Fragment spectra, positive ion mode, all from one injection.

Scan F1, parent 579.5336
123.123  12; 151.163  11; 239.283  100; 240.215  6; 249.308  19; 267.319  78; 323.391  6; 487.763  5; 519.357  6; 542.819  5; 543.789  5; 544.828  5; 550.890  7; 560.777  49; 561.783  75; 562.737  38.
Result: Ion formula C37H71O4+; adduct and structure open. This scan alone may not settle the call. RT = 3827 s

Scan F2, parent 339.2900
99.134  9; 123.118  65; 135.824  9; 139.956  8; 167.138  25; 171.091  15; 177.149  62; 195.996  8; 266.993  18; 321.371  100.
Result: Ion formula C21H39O3+; adduct and structure open. This scan alone may not settle the call. RT = 3829 s

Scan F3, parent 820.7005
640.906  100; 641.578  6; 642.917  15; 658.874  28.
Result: Ion formula C50H94NO7+; adduct and structure open. This scan alone may not settle the call. Some main peaks are unassigned, so the spectrum may be mixed. RT = 3830 s

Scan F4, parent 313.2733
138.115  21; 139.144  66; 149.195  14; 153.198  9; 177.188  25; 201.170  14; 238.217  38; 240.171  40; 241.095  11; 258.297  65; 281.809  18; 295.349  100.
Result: Ion formula C19H37O3+; adduct and structure open. This scan alone may not settle the call. Some main peaks are unassigned, so the spectrum may be mixed. RT = 3834 s

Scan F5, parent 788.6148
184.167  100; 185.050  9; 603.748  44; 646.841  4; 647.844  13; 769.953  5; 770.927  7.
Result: Tentative composition C44H87NO8P+. This scan alone may not settle the call. Some main peaks are unassigned, so the spectrum may be mixed. RT = 3839 s

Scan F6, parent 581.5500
95.086  100 [C7H11+]; 96.089  25; 97.101  43 [C7H13+]; 98.105  10; 109.101  64 [C8H13+]; 110.105  22; 111.117  22 [C8H15+]; 112.120  5; 123.117  40 [C9H15+]; 124.120  14; 125.132  6 [C9H17+]; 137.132  18 [C10H17+]; 138.136  8; 151.148  5 [C11H19+]; 165.163  5 [C12H21+]; 239.237  20 [C16H31O+]; 240.240  18; 267.268  12 [C18H35O+]; 268.271  13.
Result: Tentative composition C37H73O4+. This scan alone may not settle the call. Estimated probability 0.74. RT = 3840 s

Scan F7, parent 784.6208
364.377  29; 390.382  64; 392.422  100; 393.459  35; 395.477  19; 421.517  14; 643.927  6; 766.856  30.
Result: Tentatively the lipid PE 40:1 (C45H88NO8P, [M+H-H2O]+). RT = 3842 s

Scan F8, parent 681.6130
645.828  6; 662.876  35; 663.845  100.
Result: Ion formula C41H81N2O5+; adduct and structure open. Another ion of the same compound would help confirm this. Some main peaks are unassigned, so the spectrum may be mixed. RT = 3842 s

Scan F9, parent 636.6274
266.284  15 [C18H36N+]; 270.279  5 [C17H36NO+]; 284.295  32 [C18H38NO+]; 302.305  8 [C18H40NO2+]; 600.608  6 [C41H78NO+]; 618.618  100 [C41H80NO2+].
Result: Tentatively the lipid Cer 41:1;O2 (C41H81NO3, [M+H]+). Estimated probability 0.55. RT = 3842 s

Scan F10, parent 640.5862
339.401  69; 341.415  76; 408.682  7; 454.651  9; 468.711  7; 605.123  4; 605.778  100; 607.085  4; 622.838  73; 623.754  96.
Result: Tentative composition C39H78NO5+. This scan alone may not settle the call. Some main peaks are unassigned, so the spectrum may be mixed. RT = 3845 s

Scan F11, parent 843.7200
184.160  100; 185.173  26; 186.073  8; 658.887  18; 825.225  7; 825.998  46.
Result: Tentative composition C49H98N2O6P+. The selected precursor is its M+2 isotope peak. RT = 3845 s

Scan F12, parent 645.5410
93.070  2 [C7H9+]; 95.086  10 [C7H11+]; 97.101  6 [C7H13+]; 107.086  2 [C8H11+]; 109.101  10 [C8H13+]; 111.117  4 [C8H15+]; 121.101  3 [C9H13+]; 123.117  7 [C9H15+]; 125.096  1 [C8H13O+]; 135.117  3 [C10H15+]; 137.132  2 [C10H17+]; 139.112  1 [C9H15O+]; 149.133  1 [C11H17+]; 151.148  2 [C11H19+]; 163.127  1; 163.148  2 [C12H19+]; 165.164  2 [C12H21+]; 264.269  8; 265.271  4; 266.283  1; 267.293  1; 277.791  1; 282.280  3; 292.299  6; 293.302  2; 305.246  1; 339.290  19; 341.305  12 [C21H41O3+]; 361.271  5 [C21H38NaO3+]; 363.290  2; 367.996  1; 458.268  1; 534.137  1; 610.123  1; 627.632  1; 645.543  100 [precursor].
Result: Tentative composition C39H74NaO5+. RT = 3845 s

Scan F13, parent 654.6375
252.268  5 [C17H34N+]; 264.269  39 [C18H34N+]; 265.253  14 [C18H33O+]; 282.279  58 [C18H36NO+]; 283.263  21 [C18H35O2+]; 300.290  63 [C18H38NO2+]; 311.295  21 [C20H39O2+]; 318.300  27 [C18H40NO3+]; 354.373  17 [C23H48NO+]; 370.332  13 [C22H44NO3+]; 398.363  11 [C24H48NO3+]; 618.618  21 [C41H80NO2+]; 636.629  100 [C41H82NO3+].
Result: Likely the lipid Cer 41:0;O3 (C41H83NO4, [M+H]+). Estimated probability 0.77. RT = 3848 s

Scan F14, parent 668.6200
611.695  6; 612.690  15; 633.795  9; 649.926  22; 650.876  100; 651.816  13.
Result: Tentative composition C41H82NO5+. This scan alone may not settle the call. Some main peaks are unassigned, so the spectrum may be mixed. RT = 3849 s

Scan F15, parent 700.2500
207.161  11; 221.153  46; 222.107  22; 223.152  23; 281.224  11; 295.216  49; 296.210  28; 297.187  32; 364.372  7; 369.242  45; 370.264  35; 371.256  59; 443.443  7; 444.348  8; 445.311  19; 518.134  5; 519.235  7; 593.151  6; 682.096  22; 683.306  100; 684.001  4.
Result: Reads as siloxane background ion. This scan alone may not settle the call. Estimated probability 0.93. RT = 3849 s

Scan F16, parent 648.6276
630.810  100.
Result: Ion formula C42H82NO3+; adduct and structure open. This scan alone may not settle the call. Some main peaks are unassigned, so the spectrum may be mixed. RT = 3851 s

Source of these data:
Sample origin: Homo sapiens
MS platform: LTQ Orbitrap Velos
Treatment: mock infection
Method: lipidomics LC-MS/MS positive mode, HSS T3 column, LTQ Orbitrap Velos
Material: primary human airway epithelial cells
Time: 24 h
Title: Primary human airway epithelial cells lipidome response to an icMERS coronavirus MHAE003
